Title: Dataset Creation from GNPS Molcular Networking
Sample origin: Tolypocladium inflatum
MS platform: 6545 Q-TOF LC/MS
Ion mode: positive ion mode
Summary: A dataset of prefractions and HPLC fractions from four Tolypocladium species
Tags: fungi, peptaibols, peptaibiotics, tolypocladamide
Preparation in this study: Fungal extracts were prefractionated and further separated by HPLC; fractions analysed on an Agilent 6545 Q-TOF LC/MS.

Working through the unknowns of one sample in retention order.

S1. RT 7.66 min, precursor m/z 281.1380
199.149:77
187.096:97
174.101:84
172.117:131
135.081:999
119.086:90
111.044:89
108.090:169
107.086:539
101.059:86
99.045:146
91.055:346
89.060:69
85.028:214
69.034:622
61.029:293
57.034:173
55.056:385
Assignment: The ion is C15H21O5+. A better scan would help confirm this. Estimated probability 0.91.
Ranked candidates for C15H20O5 [M+H]+: CC1(C)OC2COC(OCc3ccccc3)C(O)C2O1 0.13; CC1(C)OC2OC(CO)C(OCc3ccccc3)C2O1 0.03; none of these 0.84
Assigned peaks: m/z 187.096 C9H15O4+ (loss of C6H6O); m/z 135.081 C9H11O+; m/z 119.086 C9H11+; m/z 111.044 C6H7O2+; m/z 107.086 C8H11+; m/z 91.055 C7H7+; m/z 89.060 C4H9O2+; m/z 85.028 C4H5O2+; m/z 69.034 C4H5O+; m/z 61.029 C2H5O2+; m/z 57.034 C3H5O+

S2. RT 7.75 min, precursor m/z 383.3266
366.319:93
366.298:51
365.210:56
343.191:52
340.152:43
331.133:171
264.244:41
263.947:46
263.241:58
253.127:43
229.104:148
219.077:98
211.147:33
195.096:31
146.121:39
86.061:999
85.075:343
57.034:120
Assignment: A weak lead: FA 18:2 amide of gamma-aminobutyric acid, C22H39NO3, [M+NH4]+. A better scan would help confirm this. Estimated probability 0.53.
Assigned peaks: m/z 86.061 C4H8NO+; m/z 85.075 C4H9N2+; m/z 57.034 C3H5O+

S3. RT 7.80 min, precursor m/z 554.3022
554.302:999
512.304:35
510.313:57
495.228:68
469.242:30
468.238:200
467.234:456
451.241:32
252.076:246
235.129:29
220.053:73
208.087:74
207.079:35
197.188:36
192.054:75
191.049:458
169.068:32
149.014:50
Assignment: Neutral losses: CO2 to 510.313, C3H9N to 495.228. No formula scored well. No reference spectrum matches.

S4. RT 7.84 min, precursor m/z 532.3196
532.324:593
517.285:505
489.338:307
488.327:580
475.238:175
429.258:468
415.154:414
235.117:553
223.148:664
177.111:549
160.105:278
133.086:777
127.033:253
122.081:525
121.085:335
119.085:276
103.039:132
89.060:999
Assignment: Fragments with one fitting formula: 133.086 C6H13O3+, 122.081 C4H12NO3+, 119.085 C9H11+, 103.039 C4H7O3+, 89.060 C4H9O2+. Commonly read as 133.086 (polyethylene glycol unit), 89.060 (polyethylene glycol unit), though other structures fit. No formula scored well. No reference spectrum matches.

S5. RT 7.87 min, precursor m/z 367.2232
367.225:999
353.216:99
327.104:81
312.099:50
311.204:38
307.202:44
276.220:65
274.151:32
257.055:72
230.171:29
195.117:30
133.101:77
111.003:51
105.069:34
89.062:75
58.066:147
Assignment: Neutral losses: C2H4O2 to 307.202. Fragments with one fitting formula: 133.101 C10H13+, 58.066 C3H8N+. No formula scored well. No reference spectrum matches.

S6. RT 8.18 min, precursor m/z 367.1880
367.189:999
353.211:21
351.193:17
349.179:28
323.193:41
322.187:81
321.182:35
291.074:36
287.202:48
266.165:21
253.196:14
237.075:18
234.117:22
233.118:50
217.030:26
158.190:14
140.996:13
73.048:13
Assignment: Tentative composition C21H28NaO4+.

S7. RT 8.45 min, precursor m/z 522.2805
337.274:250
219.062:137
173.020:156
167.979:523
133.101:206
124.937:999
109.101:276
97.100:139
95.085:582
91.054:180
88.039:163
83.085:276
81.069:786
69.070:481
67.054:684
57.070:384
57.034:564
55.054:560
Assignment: Fragments with one fitting formula: 109.101 C8H13+, 91.054 C7H7+, 83.085 C6H11+, 69.070 C5H9+, 67.054 C5H7+, 57.070 C4H9+, 57.034 C3H5O+, 55.054 C4H7+. Commonly read as 91.054 (benzyl or tropylium), though other structures fit. No formula scored well. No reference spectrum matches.

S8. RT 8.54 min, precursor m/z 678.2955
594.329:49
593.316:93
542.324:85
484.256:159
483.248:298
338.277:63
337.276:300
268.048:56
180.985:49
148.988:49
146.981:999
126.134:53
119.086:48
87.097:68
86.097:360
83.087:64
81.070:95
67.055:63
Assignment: Fragments with one fitting formula: 86.097 C5H12N+, 81.070 C6H9+. Commonly read as 86.097 (leucine or isoleucine immonium), though other structures fit. No formula scored well. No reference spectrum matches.

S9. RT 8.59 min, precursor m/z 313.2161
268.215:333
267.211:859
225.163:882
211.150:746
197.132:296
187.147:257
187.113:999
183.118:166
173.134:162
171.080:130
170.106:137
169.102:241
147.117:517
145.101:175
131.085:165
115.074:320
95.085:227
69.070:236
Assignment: Ion C21H29O2+, likely [M+H]+ of C21H28O2; structure open. Class: Prenol lipids. Estimated probability 0.82.
Assigned peaks: m/z 267.211 C20H27+ (loss of CH2O2); m/z 225.163 C17H21+ (loss of C4H8O2); m/z 187.113 C13H15O+; m/z 183.118 C14H15+; m/z 171.080 C12H11O+; m/z 169.102 C13H13+; m/z 147.117 C11H15+; m/z 145.101 C11H13+; m/z 131.085 C10H11+; m/z 95.085 C7H11+; m/z 69.070 C5H9+

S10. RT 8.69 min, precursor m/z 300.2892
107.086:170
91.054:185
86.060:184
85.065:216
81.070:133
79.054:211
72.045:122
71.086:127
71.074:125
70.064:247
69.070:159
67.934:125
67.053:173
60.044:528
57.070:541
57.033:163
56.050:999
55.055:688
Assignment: Tentative composition C18H38NO2+. Estimated probability 0.87.
Assigned peaks: m/z 107.086 C8H11+; m/z 91.054 C7H7+; m/z 86.060 C4H8NO+; m/z 85.065 C5H9O+; m/z 81.070 C6H9+; m/z 79.054 C6H7+; m/z 72.045 C3H6NO+; m/z 71.086 C5H11+; m/z 70.064 C4H8N+; m/z 69.070 C5H9+; m/z 67.053 C5H7+; m/z 60.044 C2H6NO+; m/z 57.070 C4H9+; m/z 57.033 C3H5O+; m/z 56.050 C3H6N+; m/z 55.055 C4H7+

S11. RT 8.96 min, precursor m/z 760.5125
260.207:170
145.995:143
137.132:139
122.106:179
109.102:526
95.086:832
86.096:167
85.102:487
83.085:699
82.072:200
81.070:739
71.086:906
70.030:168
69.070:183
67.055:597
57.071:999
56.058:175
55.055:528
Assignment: Likely the lipid PS 34:2 (C40H74NO10P, [M+H]+). Estimated probability 0.82.
Assigned peaks: m/z 137.132 C10H17+; m/z 109.102 C8H13+; m/z 95.086 C7H11+; m/z 86.096 C5H12N+; m/z 83.085 C6H11+; m/z 81.070 C6H9+; m/z 71.086 C5H11+; m/z 69.070 C5H9+; m/z 67.055 C5H7+; m/z 57.071 C4H9+; m/z 55.055 C4H7+

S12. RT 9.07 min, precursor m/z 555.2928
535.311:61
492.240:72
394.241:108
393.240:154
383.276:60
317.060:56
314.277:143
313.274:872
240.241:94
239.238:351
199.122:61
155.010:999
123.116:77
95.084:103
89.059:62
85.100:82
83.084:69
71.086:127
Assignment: Likely the lipid LPI 16:0 (C25H49O12P, [M+H-H2O]+). Estimated probability 0.80.
Assigned peaks: m/z 393.240 C19H38O6P+; m/z 313.274 C19H37O3+; m/z 239.238 C16H31O+; m/z 155.010 C3H8O5P+; m/z 89.059 C4H9O2+; m/z 85.100 C6H13+; m/z 71.086 C5H11+

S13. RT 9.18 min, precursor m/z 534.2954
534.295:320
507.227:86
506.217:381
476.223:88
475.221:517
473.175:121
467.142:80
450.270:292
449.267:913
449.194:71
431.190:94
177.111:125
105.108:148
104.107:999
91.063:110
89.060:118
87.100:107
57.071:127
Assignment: Tentative composition C24H50KNO7P+. A better scan would help confirm this.

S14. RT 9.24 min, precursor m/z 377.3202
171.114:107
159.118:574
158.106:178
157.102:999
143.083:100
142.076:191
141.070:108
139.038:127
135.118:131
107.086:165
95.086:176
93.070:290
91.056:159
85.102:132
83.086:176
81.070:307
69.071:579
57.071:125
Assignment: Tentative composition C28H41+. This spectrum alone may not be enough to confirm it. Estimated probability 0.74.
Ranked candidates: Cc1c2c(cc3c1CCC1(C)C3CCC1C(C)C=CC(C)C(C)C)CCC=C2 as [M+H]+ 0.09; Cc1c2c(cc3c1CCC1(C)C3CCC1C(C)C=CC(C)C(C)C)CC(O)CC2 as [M+H-H2O]+ 0.03; Cc1c2c(cc3c1CCC1(C)C(C(C)CCC(C)C(C)C)CC(O)C31O)CCCC2 as [M+H-2H2O]+ 0.03; none of these 0.85
Assigned peaks: m/z 159.118 C12H15+; m/z 157.102 C12H13+; m/z 141.070 C11H9+; m/z 107.086 C8H11+; m/z 95.086 C7H11+; m/z 93.070 C7H9+; m/z 85.102 C6H13+; m/z 83.086 C6H11+; m/z 81.070 C6H9+; m/z 69.071 C5H9+; m/z 57.071 C4H9+

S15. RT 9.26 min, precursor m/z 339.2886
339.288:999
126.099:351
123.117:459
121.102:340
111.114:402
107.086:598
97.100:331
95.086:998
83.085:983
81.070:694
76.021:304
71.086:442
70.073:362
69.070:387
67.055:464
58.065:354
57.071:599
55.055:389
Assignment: Tentative composition C21H39O3+. A better scan would help confirm this. Estimated probability 0.84.
Ranked candidates for C21H38O3 [M+H]+: Glycidyl oleate, CCCCCCCCC=CCCCCCCCC(=O)OCC1CO1 0.35; none of these 0.65
Assigned peaks: m/z 339.288 C21H39O3+ precursor; m/z 123.117 C9H15+; m/z 121.102 C9H13+; m/z 107.086 C8H11+; m/z 97.100 C7H13+; m/z 95.086 C7H11+; m/z 83.085 C6H11+; m/z 81.070 C6H9+; m/z 71.086 C5H11+; m/z 69.070 C5H9+; m/z 67.055 C5H7+; m/z 55.055 C4H7+

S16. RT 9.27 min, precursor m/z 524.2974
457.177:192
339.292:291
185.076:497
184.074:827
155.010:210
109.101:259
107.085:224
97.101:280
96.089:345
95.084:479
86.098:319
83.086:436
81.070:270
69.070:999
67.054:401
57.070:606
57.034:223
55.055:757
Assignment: Fragments with one fitting formula: 109.101 C8H13+, 97.101 C7H13+, 83.086 C6H11+, 81.070 C6H9+, 67.054 C5H7+, 57.070 C4H9+, 57.034 C3H5O+, 55.055 C4H7+. No formula scored well. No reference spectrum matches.

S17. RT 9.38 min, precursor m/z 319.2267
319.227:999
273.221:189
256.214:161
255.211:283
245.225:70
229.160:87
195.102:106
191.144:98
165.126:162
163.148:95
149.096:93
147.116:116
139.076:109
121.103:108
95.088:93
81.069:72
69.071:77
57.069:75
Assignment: The ion is C20H31O3+.

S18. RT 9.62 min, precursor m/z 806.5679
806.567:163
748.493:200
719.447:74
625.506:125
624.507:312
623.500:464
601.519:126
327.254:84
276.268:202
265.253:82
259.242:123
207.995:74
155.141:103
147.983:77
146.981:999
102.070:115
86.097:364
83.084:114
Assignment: A weak lead: PC 36:3, C44H82NO8P, [M+Na]+. Estimated probability 0.58.
Assigned peaks: m/z 806.567 C44H82NNaO8P+ precursor; m/z 601.519 C39H69O4+; m/z 327.254 C19H35O4+; m/z 276.268 C19H34N+; m/z 265.253 C18H33O+; m/z 259.242 C19H31+; m/z 146.981 C2H5NaO4P+; m/z 86.097 C5H12N+

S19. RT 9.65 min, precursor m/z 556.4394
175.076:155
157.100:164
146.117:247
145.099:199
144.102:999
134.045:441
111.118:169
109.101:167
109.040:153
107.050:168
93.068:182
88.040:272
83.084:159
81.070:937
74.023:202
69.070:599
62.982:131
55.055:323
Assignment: Tentative formulas, best first: C32H62NO4S+ 0.75. Assuming C32H62NO4S+: assigned ions: 175.076 C11H11O2+, 146.117 C7H16NO2+, 144.102 C7H14NO2+, 134.045 C4H8NO4+, 111.118 C8H15+, 109.101 C8H13+, 107.050 C7H7O+, 88.040 C3H6NO2+, 81.070 C6H9+, 74.023 C2H4NO2+, 69.070 C5H9+, 55.055 C4H7+. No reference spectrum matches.

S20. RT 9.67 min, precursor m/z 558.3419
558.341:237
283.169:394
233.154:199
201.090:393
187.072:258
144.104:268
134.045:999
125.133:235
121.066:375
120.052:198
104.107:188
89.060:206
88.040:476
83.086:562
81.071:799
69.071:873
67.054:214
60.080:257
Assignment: Fragments with one fitting formula: 104.107 C5H14NO+, 89.060 C4H9O2+, 88.040 C3H6NO2+, 83.086 C6H11+. Commonly read as 104.107 (choline), 89.060 (polyethylene glycol unit), though other structures fit. No formula scored well. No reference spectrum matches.

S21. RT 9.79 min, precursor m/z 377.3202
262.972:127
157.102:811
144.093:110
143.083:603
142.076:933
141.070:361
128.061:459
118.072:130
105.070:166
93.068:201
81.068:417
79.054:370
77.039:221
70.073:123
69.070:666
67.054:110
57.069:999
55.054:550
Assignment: The ion is C28H41+. A better scan would help confirm this.

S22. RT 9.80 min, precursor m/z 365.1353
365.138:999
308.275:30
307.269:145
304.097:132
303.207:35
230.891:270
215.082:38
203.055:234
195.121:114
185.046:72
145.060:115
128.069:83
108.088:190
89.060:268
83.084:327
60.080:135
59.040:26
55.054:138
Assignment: Tentative composition C20H22NaO5+. A better scan would help confirm this.

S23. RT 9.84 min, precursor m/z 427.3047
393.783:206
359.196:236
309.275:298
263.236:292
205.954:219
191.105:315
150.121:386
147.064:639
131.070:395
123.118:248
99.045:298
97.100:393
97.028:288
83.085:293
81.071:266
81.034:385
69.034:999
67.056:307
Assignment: Tentative composition C24H43O6+. A better scan would help confirm this.

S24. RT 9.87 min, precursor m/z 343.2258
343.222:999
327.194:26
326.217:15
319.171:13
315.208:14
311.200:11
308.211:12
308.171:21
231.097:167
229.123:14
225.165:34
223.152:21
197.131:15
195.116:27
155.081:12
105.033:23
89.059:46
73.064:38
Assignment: Fragments with one fitting formula: 105.033 C7H5O+, 89.059 C4H9O2+. Commonly read as 89.059 (polyethylene glycol unit), though other structures fit. No formula scored well. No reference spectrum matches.

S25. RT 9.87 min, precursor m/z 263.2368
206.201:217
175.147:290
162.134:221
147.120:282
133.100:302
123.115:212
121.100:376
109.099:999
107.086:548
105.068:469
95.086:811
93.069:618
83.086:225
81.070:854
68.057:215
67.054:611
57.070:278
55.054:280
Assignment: Fragments with one fitting formula: 95.086 C7H11+, 81.070 C6H9+, 57.070 C4H9+, 55.054 C4H7+. No formula scored well. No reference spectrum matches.
